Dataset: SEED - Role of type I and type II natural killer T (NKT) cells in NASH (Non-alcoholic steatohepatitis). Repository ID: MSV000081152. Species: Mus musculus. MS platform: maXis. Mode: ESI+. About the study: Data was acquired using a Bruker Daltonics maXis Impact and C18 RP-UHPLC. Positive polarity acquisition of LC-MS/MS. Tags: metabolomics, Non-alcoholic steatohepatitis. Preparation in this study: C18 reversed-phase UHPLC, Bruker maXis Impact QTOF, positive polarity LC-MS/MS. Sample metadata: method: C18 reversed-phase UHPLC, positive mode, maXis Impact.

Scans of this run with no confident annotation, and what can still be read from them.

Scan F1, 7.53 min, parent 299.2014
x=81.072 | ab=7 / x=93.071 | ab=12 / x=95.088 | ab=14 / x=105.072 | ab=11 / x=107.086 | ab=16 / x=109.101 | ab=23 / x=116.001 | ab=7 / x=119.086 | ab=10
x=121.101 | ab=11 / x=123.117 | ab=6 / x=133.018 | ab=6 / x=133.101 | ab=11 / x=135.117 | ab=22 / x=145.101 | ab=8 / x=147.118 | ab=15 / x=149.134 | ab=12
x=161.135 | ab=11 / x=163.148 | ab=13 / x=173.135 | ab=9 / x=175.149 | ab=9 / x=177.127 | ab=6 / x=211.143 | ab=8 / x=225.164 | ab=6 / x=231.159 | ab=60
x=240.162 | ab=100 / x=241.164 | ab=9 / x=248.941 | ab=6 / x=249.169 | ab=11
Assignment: Fragments with one fitting formula: 145.101 C11H13+, 133.101 C10H13+, 121.101 C9H13+, 119.086 C9H11+, 107.086 C8H11+.

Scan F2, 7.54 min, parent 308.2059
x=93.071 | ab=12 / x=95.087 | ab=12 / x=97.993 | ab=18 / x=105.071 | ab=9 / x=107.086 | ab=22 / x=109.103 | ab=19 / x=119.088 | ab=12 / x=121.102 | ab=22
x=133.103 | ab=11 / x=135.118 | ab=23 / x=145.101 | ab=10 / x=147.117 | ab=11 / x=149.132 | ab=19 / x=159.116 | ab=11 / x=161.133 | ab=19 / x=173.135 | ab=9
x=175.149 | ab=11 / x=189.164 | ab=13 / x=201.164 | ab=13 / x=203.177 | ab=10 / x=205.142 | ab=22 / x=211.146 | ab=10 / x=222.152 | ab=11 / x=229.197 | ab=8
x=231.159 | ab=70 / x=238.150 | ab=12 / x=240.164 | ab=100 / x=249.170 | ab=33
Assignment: Fragments with one fitting formula: 161.133 C12H17+, 147.117 C11H15+, 145.101 C11H13+, 135.118 C10H15+, 121.102 C9H13+, 107.086 C8H11+.

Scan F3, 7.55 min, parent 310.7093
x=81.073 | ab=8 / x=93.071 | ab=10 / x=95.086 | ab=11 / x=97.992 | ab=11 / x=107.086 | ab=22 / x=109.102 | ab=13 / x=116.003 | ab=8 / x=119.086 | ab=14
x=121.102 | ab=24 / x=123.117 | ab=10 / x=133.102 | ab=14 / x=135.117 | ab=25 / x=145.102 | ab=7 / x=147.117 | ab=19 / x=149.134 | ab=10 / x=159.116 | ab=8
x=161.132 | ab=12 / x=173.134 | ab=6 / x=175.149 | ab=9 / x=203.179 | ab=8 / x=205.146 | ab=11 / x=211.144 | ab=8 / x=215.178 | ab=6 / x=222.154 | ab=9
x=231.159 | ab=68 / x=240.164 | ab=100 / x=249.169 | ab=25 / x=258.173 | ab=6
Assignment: Fragments with one fitting formula: 109.102 C8H13+, 107.086 C8H11+, 95.086 C7H11+.

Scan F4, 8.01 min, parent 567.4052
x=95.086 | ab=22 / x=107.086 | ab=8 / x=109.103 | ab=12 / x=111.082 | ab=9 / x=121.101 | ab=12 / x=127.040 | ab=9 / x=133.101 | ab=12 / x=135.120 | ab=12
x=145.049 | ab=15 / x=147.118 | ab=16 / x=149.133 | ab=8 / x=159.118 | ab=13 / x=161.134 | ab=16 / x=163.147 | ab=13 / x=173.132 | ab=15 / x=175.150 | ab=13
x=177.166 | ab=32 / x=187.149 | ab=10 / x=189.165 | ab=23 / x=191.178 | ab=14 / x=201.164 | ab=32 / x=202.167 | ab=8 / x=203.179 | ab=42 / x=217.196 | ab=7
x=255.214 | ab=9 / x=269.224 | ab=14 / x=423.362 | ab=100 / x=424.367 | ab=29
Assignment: Ion formula probably C36H55O5+. This scan alone may not settle the call.

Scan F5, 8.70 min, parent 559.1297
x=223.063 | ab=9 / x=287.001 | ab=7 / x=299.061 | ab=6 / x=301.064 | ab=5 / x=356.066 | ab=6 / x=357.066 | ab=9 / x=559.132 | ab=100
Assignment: Reads as siloxane background ion. This scan alone may not settle the call. Confidence 0.92.

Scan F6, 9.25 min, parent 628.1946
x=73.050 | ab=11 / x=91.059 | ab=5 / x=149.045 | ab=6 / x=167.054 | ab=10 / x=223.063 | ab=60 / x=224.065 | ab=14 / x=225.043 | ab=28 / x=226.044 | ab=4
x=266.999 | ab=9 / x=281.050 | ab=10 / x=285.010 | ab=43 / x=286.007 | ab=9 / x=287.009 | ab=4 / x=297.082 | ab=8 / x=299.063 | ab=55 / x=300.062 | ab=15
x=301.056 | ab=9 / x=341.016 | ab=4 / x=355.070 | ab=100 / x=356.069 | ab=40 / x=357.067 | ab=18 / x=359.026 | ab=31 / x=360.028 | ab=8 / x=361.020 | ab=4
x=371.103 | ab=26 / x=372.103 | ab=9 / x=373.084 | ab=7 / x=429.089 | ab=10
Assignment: Reads as siloxane background ion. Confidence 0.95.

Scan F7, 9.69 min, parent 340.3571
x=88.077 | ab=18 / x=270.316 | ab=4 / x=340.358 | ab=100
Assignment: Composition C22H46NO+; not identified further. This scan alone may not settle the call.

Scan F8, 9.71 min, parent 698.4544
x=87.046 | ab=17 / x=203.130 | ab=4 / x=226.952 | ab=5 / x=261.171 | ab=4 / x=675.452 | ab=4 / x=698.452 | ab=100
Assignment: Reads as siloxane background ion. This scan alone may not settle the call. Confidence 0.93.

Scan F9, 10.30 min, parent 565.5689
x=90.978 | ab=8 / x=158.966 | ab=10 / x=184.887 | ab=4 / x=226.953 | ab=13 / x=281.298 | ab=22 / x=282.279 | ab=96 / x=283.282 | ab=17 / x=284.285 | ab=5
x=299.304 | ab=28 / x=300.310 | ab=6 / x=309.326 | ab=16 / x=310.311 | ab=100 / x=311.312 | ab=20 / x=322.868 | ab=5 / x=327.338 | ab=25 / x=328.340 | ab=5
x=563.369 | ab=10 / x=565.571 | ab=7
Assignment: Ion formula probably C36H73N2O2+. This spectrum alone may not be enough to confirm it.

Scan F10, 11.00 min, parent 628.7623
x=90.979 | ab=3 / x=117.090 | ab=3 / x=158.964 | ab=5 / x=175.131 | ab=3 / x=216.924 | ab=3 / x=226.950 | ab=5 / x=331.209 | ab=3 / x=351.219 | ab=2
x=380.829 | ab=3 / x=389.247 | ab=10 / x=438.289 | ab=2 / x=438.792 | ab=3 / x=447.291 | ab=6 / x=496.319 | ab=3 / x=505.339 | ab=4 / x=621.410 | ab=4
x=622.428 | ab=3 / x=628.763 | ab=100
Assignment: Reads as inorganic or metal-containing ion. This scan alone may not settle the call. Confidence 0.78.

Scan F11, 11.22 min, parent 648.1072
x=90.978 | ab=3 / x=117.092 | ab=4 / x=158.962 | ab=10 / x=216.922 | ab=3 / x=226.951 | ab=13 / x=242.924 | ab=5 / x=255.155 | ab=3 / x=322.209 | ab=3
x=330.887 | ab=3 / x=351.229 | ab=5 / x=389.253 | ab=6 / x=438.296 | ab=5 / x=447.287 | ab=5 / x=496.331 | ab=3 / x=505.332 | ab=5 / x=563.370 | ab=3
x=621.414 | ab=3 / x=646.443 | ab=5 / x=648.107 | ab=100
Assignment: Reads as inorganic or metal-containing ion. This scan alone may not settle the call. Confidence 0.77.

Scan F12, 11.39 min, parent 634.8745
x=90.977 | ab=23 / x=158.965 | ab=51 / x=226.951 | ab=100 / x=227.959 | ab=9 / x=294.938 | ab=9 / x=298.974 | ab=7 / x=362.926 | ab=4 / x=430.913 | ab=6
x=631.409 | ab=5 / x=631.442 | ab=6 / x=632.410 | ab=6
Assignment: Reads as inorganic or metal-containing ion. Confidence 0.80.

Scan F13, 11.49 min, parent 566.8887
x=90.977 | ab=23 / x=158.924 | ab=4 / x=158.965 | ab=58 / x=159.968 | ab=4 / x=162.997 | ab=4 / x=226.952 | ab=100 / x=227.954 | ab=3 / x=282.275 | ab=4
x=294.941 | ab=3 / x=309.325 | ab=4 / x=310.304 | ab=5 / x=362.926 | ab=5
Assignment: Reads as inorganic or metal-containing ion. Confidence 0.80.

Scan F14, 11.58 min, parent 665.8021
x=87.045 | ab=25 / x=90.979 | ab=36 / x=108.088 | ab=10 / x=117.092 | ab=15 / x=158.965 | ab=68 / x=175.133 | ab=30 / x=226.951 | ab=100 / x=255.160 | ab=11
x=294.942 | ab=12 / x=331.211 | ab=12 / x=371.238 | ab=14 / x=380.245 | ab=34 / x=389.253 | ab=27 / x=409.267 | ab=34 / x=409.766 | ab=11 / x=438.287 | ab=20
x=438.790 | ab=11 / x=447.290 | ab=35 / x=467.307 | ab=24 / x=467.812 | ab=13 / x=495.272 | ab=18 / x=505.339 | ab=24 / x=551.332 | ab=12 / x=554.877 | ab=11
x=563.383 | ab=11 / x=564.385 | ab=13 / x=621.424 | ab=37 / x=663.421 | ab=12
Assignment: Reads as inorganic or metal-containing ion. This scan alone may not settle the call. Confidence 0.74.

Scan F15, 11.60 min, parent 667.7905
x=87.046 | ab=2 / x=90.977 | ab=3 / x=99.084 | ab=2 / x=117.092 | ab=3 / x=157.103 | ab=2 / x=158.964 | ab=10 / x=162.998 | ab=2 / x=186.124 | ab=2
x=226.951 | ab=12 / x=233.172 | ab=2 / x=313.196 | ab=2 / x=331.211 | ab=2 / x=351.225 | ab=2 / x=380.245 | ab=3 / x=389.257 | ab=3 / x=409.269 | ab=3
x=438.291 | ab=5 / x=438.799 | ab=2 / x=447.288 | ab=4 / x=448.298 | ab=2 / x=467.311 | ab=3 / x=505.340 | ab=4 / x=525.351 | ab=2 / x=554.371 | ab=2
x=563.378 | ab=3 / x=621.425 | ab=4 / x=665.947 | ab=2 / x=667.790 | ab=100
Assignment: Reads as inorganic or metal-containing ion. This scan alone may not settle the call. Confidence 0.78.
